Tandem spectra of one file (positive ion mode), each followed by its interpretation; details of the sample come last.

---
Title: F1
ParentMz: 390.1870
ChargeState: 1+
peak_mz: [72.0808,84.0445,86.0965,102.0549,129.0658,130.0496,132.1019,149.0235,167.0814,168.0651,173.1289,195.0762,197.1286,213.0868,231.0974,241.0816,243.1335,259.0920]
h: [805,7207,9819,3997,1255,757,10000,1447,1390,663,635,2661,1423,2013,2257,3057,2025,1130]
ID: [M+H]+ of C16H27N3O8; a weak lead is Glu-Glu-Leu, CC(C)CC(NC(=O)C(CCC(=O)O)NC(=O)C(N)CCC(=O)O)C(=O)O or something close to it. Estimated probability 0.52. Elutes at 1.2 min.
Ranked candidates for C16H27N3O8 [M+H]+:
  34% Glu-Glu-Leu, CC(C)CC(NC(=O)C(CCC(=O)O)NC(=O)C(N)CCC(=O)O)C(=O)O
  10% Glu-Glu-Ile, CCC(C)C(NC(=O)C(CCC(=O)O)NC(=O)C(N)CCC(=O)O)C(=O)O
  56% not listed
Assigned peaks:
  m/z 259.0920 C10H15N2O6+
  m/z 243.1335 C11H19N2O4+
  m/z 241.0816 C10H13N2O5+
  m/z 231.0974 C9H15N2O5+
  m/z 213.0868 C9H13N2O4+
  m/z 197.1286 C10H17N2O2+
  m/z 195.0762 C9H11N2O3+
  m/z 173.1289 C8H17N2O2+
  m/z 168.0651 C8H10NO3+
  m/z 167.0814 C8H11N2O2+
  m/z 149.0235 C8H5O3+
  m/z 132.1019 C6H14NO2+
  m/z 130.0496 C5H8NO3+
  m/z 129.0658 C5H9N2O2+
  m/z 102.0549 C4H8NO2+
  m/z 86.0965 C5H12N+
  m/z 84.0445 C4H6NO+
  m/z 72.0808 C4H10N+

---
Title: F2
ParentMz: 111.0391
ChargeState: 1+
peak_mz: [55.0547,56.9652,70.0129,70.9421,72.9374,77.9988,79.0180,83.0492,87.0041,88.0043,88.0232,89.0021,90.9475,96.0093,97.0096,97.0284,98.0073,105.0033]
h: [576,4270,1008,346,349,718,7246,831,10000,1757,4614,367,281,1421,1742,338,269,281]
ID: Not annotated. Elutes at 1.2 min.

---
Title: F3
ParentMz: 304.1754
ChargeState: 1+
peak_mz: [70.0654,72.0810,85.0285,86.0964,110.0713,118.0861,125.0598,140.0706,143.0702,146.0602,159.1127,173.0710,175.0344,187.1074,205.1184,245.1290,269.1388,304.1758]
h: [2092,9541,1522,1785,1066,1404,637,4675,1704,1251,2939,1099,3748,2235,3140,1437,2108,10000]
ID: Likely formula C14H25NO6 ([M+H]+, ion C14H26NO6+). A better scan would help confirm this. Estimated probability 0.86. Elutes at 1.2 min.
Ranked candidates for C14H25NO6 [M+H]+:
  12% O=C(O)CC1(CNCC2(O)OCC(O)C2O)CCCCC1 (in silico)
  3% CC(C)CC1CC(=O)N(CC2(O)OCC(O)C(O)C2O)C1
  85% not listed
Assigned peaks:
  m/z 304.1758 precursor
  m/z 269.1388 C14H21O5+ loss of H2O + NH3
  m/z 146.0602 C9H8NO+
  m/z 143.0702 C7H11O3+
  m/z 140.0706 C7H10NO2+
  m/z 125.0598 C7H9O2+
  m/z 118.0861 C5H12NO2+
  m/z 86.0964 C5H12N+
  m/z 85.0285 C4H5O2+
  m/z 72.0810 C4H10N+
  m/z 70.0654 C4H8N+

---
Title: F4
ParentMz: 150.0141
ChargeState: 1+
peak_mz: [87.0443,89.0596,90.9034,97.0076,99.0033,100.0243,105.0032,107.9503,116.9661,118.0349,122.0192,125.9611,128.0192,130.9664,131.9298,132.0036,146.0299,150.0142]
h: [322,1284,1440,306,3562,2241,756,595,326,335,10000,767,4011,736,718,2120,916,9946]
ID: Mass differences fit H2O to 132.0036, CO to 122.0192. Elutes at 1.2 min.

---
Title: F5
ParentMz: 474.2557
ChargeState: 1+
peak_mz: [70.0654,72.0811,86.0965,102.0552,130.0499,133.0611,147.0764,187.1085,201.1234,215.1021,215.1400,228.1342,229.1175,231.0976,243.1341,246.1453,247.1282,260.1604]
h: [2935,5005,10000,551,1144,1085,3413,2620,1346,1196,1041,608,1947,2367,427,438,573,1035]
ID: Tentative composition C20H36N5O8+. A better scan would help confirm this. Estimated probability 0.75. Elutes at 1.2 min.
Assigned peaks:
  m/z 260.1604 C11H22N3O4+
  m/z 247.1282 C10H19N2O5+
  m/z 246.1453 C10H20N3O4+
  m/z 243.1341 C11H19N2O4+
  m/z 231.0976 C9H15N2O5+
  m/z 229.1175 C10H17N2O4+
  m/z 228.1342 C10H18N3O3+
  m/z 215.1400 C10H19N2O3+
  m/z 215.1021 C9H15N2O4+
  m/z 201.1234 C9H17N2O3+
  m/z 187.1085 C8H15N2O3+
  m/z 147.0764 C5H11N2O3+
  m/z 133.0611 C4H9N2O3+
  m/z 130.0499 C5H8NO3+
  m/z 102.0552 C4H8NO2+
  m/z 86.0965 C5H12N+
  m/z 72.0811 C4H10N+
  m/z 70.0654 C4H8N+

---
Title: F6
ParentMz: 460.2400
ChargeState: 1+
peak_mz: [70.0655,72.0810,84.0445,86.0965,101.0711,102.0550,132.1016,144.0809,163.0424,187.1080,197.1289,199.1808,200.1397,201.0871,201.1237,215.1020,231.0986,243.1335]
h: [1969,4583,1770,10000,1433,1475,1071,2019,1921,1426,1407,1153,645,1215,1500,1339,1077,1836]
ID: Likely formula C19H33N5O8 ([M+H]+, ion C19H34N5O8+). Estimated probability 0.84. Elutes at 1.2 min.
Assigned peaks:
  m/z 243.1335 C11H19N2O4+
  m/z 231.0986 C9H15N2O5+
  m/z 215.1020 C9H15N2O4+
  m/z 201.1237 C9H17N2O3+
  m/z 201.0871 C8H13N2O4+
  m/z 200.1397 C9H18N3O2+
  m/z 199.1808 C11H23N2O+
  m/z 197.1289 C10H17N2O2+
  m/z 187.1080 C8H15N2O3+
  m/z 144.0809 C10H10N+
  m/z 132.1016 C6H14NO2+
  m/z 102.0550 C4H8NO2+
  m/z 101.0711 C4H9N2O+
  m/z 86.0965 C5H12N+
  m/z 84.0445 C4H6NO+
  m/z 72.0810 C4H10N+
  m/z 70.0655 C4H8N+

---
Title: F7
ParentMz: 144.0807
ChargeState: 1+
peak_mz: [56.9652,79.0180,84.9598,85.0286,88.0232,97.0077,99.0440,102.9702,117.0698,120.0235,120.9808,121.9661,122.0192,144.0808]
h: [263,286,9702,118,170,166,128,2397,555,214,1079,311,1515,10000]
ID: Tentative composition C10H10N+. Much of the strong signal is not assigned to this ion. Elutes at 1.2 min.

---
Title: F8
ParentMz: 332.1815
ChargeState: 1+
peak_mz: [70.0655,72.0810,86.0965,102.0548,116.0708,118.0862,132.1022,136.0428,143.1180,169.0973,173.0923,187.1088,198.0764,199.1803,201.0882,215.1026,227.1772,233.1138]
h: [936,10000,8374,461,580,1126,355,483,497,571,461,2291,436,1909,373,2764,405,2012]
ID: [M+H]+ of C14H25N3O6; a weak lead is Val-Asp-Val, CC(C)C(N)C(=O)NC(CC(=O)O)C(=O)NC(C(=O)O)C(C)C or something close to it. Estimated probability 0.60. Elutes at 1.2 min.
Ranked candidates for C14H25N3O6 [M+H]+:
  60% Val-Asp-Val, CC(C)C(N)C(=O)NC(CC(=O)O)C(=O)NC(C(=O)O)C(C)C
  40% not listed
Assigned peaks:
  m/z 233.1138 C9H17N2O5+ loss of C5H9NO
  m/z 215.1026 C9H15N2O4+
  m/z 199.1803 C11H23N2O+
  m/z 198.0764 C9H12NO4+
  m/z 173.0923 C7H13N2O3+
  m/z 169.0973 C8H13N2O2+
  m/z 143.1180 C7H15N2O+
  m/z 118.0862 C5H12NO2+
  m/z 116.0708 C5H10NO2+
  m/z 102.0548 C4H8NO2+
  m/z 86.0965 C5H12N+
  m/z 72.0810 C4H10N+
  m/z 70.0655 C4H8N+

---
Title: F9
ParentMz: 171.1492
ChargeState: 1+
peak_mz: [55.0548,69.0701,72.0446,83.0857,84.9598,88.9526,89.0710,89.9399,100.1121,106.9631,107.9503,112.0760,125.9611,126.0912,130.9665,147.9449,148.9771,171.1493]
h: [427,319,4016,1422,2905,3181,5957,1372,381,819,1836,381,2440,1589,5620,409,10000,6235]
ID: Tentative composition C9H19N2O+. Much of the strong signal is not assigned to this ion. Elutes at 1.3 min.

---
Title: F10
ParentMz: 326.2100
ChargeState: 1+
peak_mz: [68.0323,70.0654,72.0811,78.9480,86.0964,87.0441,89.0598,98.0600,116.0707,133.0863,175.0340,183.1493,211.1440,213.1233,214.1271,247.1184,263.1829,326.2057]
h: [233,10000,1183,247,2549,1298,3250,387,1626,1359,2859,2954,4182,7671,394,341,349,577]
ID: Candidate ion formulas, none certain: C13H32N3O4S+ (74% of fragment height). Fragments with one fitting formula: 133.0863 C6H13O3+, 116.0707 C5H10NO2+, 89.0598 C4H9O2+, 87.0441 C4H7O2+, 86.0964 C5H12N+, 72.0811 C4H10N+, 70.0654 C4H8N+. Elutes at 1.3 min.

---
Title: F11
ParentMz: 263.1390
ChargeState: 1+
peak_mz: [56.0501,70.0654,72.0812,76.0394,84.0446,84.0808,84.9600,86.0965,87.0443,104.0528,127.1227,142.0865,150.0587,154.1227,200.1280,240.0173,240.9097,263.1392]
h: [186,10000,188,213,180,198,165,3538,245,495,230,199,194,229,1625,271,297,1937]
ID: Tentative composition C14H19N2O3+. A better scan would help confirm this. Estimated probability 0.77. Elutes at 1.3 min.
Assigned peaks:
  m/z 263.1392 precursor
  m/z 86.0965 C5H12N+
  m/z 70.0654 C4H8N+

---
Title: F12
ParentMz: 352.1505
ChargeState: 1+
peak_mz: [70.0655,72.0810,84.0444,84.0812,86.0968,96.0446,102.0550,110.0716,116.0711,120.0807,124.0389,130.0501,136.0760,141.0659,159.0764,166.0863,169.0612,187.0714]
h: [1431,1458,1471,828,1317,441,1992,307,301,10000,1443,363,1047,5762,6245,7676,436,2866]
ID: [M+H]+ of C16H21N3O6; a weak lead is Gly-Glu-Phe, NCC(=O)NC(CCC(=O)O)C(=O)NC(Cc1ccccc1)C(=O)O or something close to it. Estimated probability 0.67. Elutes at 1.3 min.
Ranked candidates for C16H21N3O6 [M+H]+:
  67% Gly-Glu-Phe, NCC(=O)NC(CCC(=O)O)C(=O)NC(Cc1ccccc1)C(=O)O
  4% Glu-Gly-Phe, NC(CCC(=O)O)C(=O)NCC(=O)NC(Cc1ccccc1)C(=O)O
  29% not listed
Assigned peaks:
  m/z 187.0714 C7H11N2O4+
  m/z 169.0612 C7H9N2O3+
  m/z 166.0863 C9H12NO2+
  m/z 159.0764 C6H11N2O3+
  m/z 141.0659 C6H9N2O2+
  m/z 136.0760 C8H10NO+
  m/z 124.0389 C6H6NO2+
  m/z 120.0807 C8H10N+
  m/z 102.0550 C4H8NO2+
  m/z 96.0446 C5H6NO+
  m/z 86.0968 C5H12N+
  m/z 84.0812 C5H10N+
  m/z 84.0444 C4H6NO+
  m/z 72.0810 C4H10N+
  m/z 70.0655 C4H8N+

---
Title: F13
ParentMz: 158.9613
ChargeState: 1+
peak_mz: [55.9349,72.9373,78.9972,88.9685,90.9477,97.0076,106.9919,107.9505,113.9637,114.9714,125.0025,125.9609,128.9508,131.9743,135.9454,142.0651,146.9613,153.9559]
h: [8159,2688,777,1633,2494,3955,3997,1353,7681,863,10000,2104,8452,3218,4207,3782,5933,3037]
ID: Reads as inorganic or metal-containing ion. Estimated probability 0.80. Elutes at 1.3 min.

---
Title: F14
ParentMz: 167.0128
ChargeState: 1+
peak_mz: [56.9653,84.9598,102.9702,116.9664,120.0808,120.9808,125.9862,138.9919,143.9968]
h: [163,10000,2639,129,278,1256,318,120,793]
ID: Reads as inorganic or metal-containing ion. Estimated probability 0.80. Elutes at 1.3 min.

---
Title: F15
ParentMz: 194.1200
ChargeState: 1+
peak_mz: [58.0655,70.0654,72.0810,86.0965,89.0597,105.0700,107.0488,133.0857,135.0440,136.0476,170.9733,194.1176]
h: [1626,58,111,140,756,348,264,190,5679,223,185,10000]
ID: Likely formula C11H15NO2 ([M+H]+, ion C11H16NO2+). Estimated probability 0.84. Elutes at 1.4 min.
Ranked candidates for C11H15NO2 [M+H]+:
  20% Butyl 4-aminobenzoate, CCCCOC(=O)c1ccc(N)cc1
  4% pentyl pyridine-4-carboxylate, CCCCCOC(=O)c1ccncc1
  76% not listed
Assigned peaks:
  m/z 194.1176 precursor
  m/z 135.0440 C8H7O2+ loss of C3H9N
  m/z 107.0488 C7H7O+ loss of C4H9NO
  m/z 105.0700 C8H9+ loss of C3H7NO2
  m/z 58.0655 C3H8N+

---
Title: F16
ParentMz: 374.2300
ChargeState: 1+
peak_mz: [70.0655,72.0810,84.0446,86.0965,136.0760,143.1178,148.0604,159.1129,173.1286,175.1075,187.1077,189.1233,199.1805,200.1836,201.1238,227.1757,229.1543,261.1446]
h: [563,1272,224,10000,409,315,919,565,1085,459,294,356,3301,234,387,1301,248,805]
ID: [M+H]+ of C17H31N3O6; a weak lead is Ile-Ile-Glu, CCC(C)C(N)C(=O)NC(C(=O)NC(CCC(=O)O)C(=O)O)C(C)CC or something close to it. Estimated probability 0.51. Elutes at 1.4 min.
Ranked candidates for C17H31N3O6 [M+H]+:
  16% Ile-Ile-Glu, CCC(C)C(N)C(=O)NC(C(=O)NC(CCC(=O)O)C(=O)O)C(C)CC
  10% Leu-Leu-Glu, CC(C)CC(N)C(=O)NC(CC(C)C)C(=O)NC(CCC(=O)O)C(=O)O
  7% Ile-Leu-Glu, CCC(C)C(N)C(=O)NC(CC(C)C)C(=O)NC(CCC(=O)O)C(=O)O
  5% Leu-Ile-Glu, CCC(C)C(NC(=O)C(N)CC(C)C)C(=O)NC(CCC(=O)O)C(=O)O
  62% not listed
Assigned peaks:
  m/z 261.1446 C11H21N2O5+
  m/z 227.1757 C12H23N2O2+
  m/z 199.1805 C11H23N2O+
  m/z 175.1075 C7H15N2O3+
  m/z 173.1286 C8H17N2O2+
  m/z 159.1129 C7H15N2O2+
  m/z 148.0604 C5H10NO4+
  m/z 136.0760 C8H10NO+
  m/z 86.0965 C5H12N+
  m/z 72.0810 C4H10N+
  m/z 70.0655 C4H8N+

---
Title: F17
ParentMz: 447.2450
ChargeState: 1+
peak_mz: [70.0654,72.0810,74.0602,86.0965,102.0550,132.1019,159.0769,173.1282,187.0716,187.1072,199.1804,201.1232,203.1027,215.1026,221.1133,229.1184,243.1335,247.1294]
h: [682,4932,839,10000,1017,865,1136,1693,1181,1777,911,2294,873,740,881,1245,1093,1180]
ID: Likely formula C19H34N4O8 ([M+H]+, ion C19H35N4O8+). Estimated probability 0.81. Elutes at 1.4 min.
Assigned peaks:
  m/z 247.1294 C10H19N2O5+
  m/z 243.1335 C11H19N2O4+
  m/z 229.1184 C10H17N2O4+
  m/z 221.1133 C8H17N2O5+
  m/z 215.1026 C9H15N2O4+
  m/z 203.1027 C8H15N2O4+
  m/z 201.1232 C9H17N2O3+
  m/z 199.1804 C11H23N2O+
  m/z 187.1072 C8H15N2O3+
  m/z 187.0716 C7H11N2O4+
  m/z 173.1282 C8H17N2O2+
  m/z 159.0769 C6H11N2O3+
  m/z 132.1019 C6H14NO2+
  m/z 102.0550 C4H8NO2+
  m/z 86.0965 C5H12N+
  m/z 74.0602 C3H8NO+
  m/z 72.0810 C4H10N+
  m/z 70.0654 C4H8N+

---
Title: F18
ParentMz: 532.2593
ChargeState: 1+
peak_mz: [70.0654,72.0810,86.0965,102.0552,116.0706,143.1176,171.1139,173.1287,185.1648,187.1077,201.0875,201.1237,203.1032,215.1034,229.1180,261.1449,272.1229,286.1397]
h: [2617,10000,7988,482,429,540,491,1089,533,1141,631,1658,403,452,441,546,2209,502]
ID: Fragments with one fitting formula: 86.0965 C5H12N+, 72.0810 C4H10N+, 70.0654 C4H8N+. Elutes at 1.4 min.

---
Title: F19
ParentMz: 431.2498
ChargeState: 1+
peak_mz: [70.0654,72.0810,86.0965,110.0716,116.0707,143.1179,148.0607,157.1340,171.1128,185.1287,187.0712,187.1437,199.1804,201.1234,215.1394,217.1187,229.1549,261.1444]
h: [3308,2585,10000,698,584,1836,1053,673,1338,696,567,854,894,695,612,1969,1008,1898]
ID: Likely formula C19H34N4O7 ([M+H]+, ion C19H35N4O7+). Estimated probability 0.87. Elutes at 1.4 min.
Assigned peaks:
  m/z 261.1444 C11H21N2O5+
  m/z 229.1549 C11H21N2O3+
  m/z 217.1187 C9H17N2O4+
  m/z 215.1394 C10H19N2O3+
  m/z 201.1234 C9H17N2O3+
  m/z 199.1804 C11H23N2O+
  m/z 187.1437 C9H19N2O2+
  m/z 187.0712 C7H11N2O4+
  m/z 185.1287 C9H17N2O2+
  m/z 171.1128 C8H15N2O2+
  m/z 157.1340 C8H17N2O+
  m/z 148.0607 C5H10NO4+
  m/z 143.1179 C7H15N2O+
  m/z 116.0707 C5H10NO2+
  m/z 110.0716 C5H8N3+
  m/z 86.0965 C5H12N+
  m/z 72.0810 C4H10N+
  m/z 70.0654 C4H8N+

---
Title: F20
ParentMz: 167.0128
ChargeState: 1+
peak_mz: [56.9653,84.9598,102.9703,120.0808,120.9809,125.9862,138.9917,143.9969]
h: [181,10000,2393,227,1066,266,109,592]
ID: Reads as inorganic or metal-containing ion. Estimated probability 0.80. Elutes at 1.5 min.

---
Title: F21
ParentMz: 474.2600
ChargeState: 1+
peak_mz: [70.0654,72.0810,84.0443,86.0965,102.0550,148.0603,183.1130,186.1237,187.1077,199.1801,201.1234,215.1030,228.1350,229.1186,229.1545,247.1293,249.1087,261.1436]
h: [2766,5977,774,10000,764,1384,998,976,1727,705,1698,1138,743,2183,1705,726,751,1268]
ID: Candidate ion formulas, none certain: C25H36N3O6+ (97% of fragment height). Fragments with one fitting formula: 102.0550 C4H8NO2+, 86.0965 C5H12N+, 84.0443 C4H6NO+, 72.0810 C4H10N+, 70.0654 C4H8N+. Elutes at 1.5 min.

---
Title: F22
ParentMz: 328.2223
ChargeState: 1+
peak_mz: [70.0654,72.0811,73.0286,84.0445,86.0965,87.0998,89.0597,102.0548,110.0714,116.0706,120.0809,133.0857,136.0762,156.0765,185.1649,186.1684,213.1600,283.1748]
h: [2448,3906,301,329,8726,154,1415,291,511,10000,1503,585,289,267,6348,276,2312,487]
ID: [M+H]+ of C16H29N3O4; a weak lead is Leu-Val-Pro, CC(C)CC(N)C(=O)NC(C(=O)N1CCCC1C(=O)O)C(C)C or something close to it. Class: Carboxylic acids and derivatives. Estimated probability 0.52. Elutes at 1.6 min.
Ranked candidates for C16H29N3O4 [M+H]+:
  10% Ile-Val-Pro, CCC(C)C(N)C(=O)NC(C(=O)N1CCCC1C(=O)O)C(C)C
  8% Val-Ile-Pro, CCC(C)C(NC(=O)C(N)C(C)C)C(=O)N1CCCC1C(=O)O
  6% Leu-Val-Pro, CC(C)CC(N)C(=O)NC(C(=O)N1CCCC1C(=O)O)C(C)C
  4% Val-Leu-Pro, CC(C)CC(NC(=O)C(N)C(C)C)C(=O)N1CCCC1C(=O)O
  72% not listed
Assigned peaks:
  m/z 213.1600 C11H21N2O2+
  m/z 185.1649 C10H21N2O+
  m/z 120.0809 C8H10N+
  m/z 116.0706 C5H10NO2+
  m/z 110.0714 C5H8N3+
  m/z 86.0965 C5H12N+
  m/z 72.0811 C4H10N+
  m/z 70.0654 C4H8N+

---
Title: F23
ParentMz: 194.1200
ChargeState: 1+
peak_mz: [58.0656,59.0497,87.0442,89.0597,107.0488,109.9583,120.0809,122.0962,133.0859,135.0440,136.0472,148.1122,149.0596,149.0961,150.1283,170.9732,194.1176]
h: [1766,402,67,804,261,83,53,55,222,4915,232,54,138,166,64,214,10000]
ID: Likely formula C11H15NO2 ([M+H]+, ion C11H16NO2+). Estimated probability 0.83. Elutes at 1.7 min.
Ranked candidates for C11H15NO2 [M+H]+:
  20% Butyl 4-aminobenzoate, CCCCOC(=O)c1ccc(N)cc1
  4% pentyl pyridine-4-carboxylate, CCCCCOC(=O)c1ccncc1
  76% not listed
Assigned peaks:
  m/z 194.1176 precursor
  m/z 135.0440 C8H7O2+ loss of C3H9N
  m/z 107.0488 C7H7O+ loss of C4H9NO
  m/z 59.0497 C3H7O+
  m/z 58.0656 C3H8N+

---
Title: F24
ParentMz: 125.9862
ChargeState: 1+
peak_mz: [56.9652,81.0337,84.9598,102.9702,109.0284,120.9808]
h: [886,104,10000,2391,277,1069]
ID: Likely calcium adduct ion: CaC3H4NO2+. Estimated probability 0.65. Elutes at 1.8 min.

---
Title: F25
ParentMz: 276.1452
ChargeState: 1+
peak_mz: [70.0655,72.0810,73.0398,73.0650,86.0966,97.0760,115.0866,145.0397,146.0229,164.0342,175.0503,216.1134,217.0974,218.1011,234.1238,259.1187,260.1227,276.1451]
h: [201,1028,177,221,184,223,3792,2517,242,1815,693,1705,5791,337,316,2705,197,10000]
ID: The ion is C12H22NO6+. May be an in-source fragment. Much of the strong signal is not assigned to this ion. Elutes at 1.9 min.

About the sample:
Source given for the study: environmental samples
Instrument: Q Exactive
Preparation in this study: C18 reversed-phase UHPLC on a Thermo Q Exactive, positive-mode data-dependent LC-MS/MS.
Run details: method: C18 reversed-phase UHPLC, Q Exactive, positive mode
Study: EMP 500 Metabolomics
MassIVE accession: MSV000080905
